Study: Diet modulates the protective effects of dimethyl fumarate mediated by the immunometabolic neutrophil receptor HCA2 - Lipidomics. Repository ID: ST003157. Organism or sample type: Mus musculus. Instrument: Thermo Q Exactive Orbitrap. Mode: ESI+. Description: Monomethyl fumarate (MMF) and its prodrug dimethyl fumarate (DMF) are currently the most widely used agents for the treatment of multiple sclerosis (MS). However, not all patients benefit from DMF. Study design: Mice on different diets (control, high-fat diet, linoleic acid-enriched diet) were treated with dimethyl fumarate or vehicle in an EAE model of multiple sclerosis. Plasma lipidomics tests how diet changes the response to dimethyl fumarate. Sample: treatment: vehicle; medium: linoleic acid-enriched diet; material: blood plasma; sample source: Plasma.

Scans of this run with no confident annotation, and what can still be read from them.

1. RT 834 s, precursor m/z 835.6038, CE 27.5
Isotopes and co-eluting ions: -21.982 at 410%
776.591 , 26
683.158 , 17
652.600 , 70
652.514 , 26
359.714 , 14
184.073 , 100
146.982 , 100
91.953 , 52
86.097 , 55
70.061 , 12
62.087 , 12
Best ion formula, uncertain: C48H85NO8P+. The selected precursor is its M+1 isotope peak.

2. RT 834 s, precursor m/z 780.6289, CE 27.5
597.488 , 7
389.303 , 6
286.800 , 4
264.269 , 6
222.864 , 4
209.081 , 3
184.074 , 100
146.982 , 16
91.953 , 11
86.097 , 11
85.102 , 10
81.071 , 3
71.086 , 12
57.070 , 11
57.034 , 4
Low-mass fragments fit 86.097 C5H12N+, 85.102 C6H13+, 71.086 C5H11+, 57.070 C4H9+. The spectrum may be mixed.

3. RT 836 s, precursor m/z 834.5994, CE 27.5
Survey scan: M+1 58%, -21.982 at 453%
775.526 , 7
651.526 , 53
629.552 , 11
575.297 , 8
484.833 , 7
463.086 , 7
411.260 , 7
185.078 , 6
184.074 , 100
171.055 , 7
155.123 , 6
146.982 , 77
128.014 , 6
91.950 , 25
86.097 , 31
Best ion formula, uncertain: C46H86NNaO8P+. Class: Glycerophospholipids. Confidence 0.63.
Peak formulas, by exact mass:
86.097: C5H12N+
146.982: C2H5NaO4P+
775.526: C43H77NaO8P+ loss of C3H9N

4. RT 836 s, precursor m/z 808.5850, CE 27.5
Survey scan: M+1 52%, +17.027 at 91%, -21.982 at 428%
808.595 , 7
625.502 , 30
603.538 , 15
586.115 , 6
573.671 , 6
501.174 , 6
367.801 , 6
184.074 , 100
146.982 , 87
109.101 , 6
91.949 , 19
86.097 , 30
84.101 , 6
Best ion formula, uncertain: C44H84NNaO8P+. Class: Glycerophospholipids. This scan alone may not settle the call. Confidence 0.75.
Peak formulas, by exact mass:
86.097: C5H12N+
109.101: C8H13+
146.982: C2H5NaO4P+
808.595: precursor

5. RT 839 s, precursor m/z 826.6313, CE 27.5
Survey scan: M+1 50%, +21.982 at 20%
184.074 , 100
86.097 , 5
Best ion formula, uncertain: C47H89NO8P+. Class: Glycerophospholipids. Confidence 0.87.
Peak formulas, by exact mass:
86.097: C5H12N+
184.074: C5H15NO4P+

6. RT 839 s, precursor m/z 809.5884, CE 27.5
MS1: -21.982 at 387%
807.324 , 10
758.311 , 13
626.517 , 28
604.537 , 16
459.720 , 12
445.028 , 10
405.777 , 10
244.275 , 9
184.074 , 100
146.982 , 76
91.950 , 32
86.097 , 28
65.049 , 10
Best ion formula, uncertain: C44H84NNaO8P+. Class: Glycerophospholipids. The selected precursor is its M+1 isotope peak. Confidence 0.68.

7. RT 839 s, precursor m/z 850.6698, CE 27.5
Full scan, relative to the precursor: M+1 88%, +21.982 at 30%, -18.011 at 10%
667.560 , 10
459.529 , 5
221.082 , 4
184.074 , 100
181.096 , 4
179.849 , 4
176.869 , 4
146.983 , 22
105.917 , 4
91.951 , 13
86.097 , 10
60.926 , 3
A weak lead: PC O-42:5, C50H92NO7P, [M+H]+. Confidence 0.64.
Peak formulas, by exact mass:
86.097: C5H12N+
184.074: C5H15NO4P+

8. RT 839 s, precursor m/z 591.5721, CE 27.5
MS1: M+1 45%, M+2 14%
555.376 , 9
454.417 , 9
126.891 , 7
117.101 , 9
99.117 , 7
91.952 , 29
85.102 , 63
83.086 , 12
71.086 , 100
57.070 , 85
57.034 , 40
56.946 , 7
Ranked ion formulas (unconfirmed): C39H75O3+, score 0.74. If C39H75O3+: fragment formulas: 99.117 C7H15+, 85.102 C6H13+, 83.086 C6H11+, 71.086 C5H11+, 57.070 C4H9+, 57.034 C3H5O+.

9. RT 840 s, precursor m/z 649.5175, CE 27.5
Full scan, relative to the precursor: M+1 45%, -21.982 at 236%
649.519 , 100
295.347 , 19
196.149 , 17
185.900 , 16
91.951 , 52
Best ion formula, uncertain: C41H70NaO4+. This ion alone may not settle the call. Much of the strong signal is not assigned to this ion.

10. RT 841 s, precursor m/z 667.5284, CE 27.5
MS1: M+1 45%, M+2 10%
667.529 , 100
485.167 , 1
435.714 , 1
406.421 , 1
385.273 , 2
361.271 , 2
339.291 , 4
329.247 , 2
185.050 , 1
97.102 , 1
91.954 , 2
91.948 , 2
Best ion formula, uncertain: C41H72NaO5+.
Peak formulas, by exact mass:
97.102: C7H13+
339.291: C21H39O3+
361.271: C21H38NaO3+
667.529: precursor

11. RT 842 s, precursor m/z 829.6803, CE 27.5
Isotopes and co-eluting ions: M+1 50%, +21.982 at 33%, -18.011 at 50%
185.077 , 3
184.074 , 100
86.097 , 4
Best ion formula, uncertain: C47H94N2O7P+. Confidence 0.64.
Peak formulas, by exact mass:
184.074: C5H15NO4P+

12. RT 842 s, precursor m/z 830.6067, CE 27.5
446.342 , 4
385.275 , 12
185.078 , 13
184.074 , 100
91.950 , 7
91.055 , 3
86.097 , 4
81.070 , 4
Best ion formula, uncertain: C49H85NO7P+. The spectrum may be mixed.
Peak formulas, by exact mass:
86.097: C5H12N+
184.074: C5H15NO4P+

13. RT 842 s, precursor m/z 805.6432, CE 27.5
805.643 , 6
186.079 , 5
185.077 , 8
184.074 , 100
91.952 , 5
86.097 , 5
A weak lead: PC 36:1, C44H86NO8P, [M+NH4]+. This ion alone may not settle the call. Confidence 0.56. The spectrum may be mixed.
Peak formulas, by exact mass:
86.097: C5H12N+
184.074: C5H15NO4P+
805.643: precursor

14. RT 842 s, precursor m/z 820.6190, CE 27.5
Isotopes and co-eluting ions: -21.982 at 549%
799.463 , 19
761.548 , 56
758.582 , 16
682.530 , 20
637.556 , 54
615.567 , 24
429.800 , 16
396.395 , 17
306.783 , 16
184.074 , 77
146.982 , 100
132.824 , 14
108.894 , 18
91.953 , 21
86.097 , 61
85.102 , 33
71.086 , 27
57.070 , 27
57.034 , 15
Likely the lipid PC O-38:3 (C46H88NO7P, [M+Na]+). This ion alone may not settle the call. Confidence 0.88.
Peak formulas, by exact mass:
57.034: C3H5O+
57.070: C4H9+
71.086: C5H11+
85.102: C6H13+
86.097: C5H12N+
146.982: C2H5NaO4P+
761.548: C43H79NaO7P+ loss of C3H9N

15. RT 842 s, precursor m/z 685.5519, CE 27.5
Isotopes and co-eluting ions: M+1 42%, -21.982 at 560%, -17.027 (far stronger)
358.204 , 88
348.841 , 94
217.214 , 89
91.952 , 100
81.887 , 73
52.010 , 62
Best ion formula, uncertain: C42H78KO4+. This ion alone may not settle the call. Much of the strong signal is not assigned to this ion.
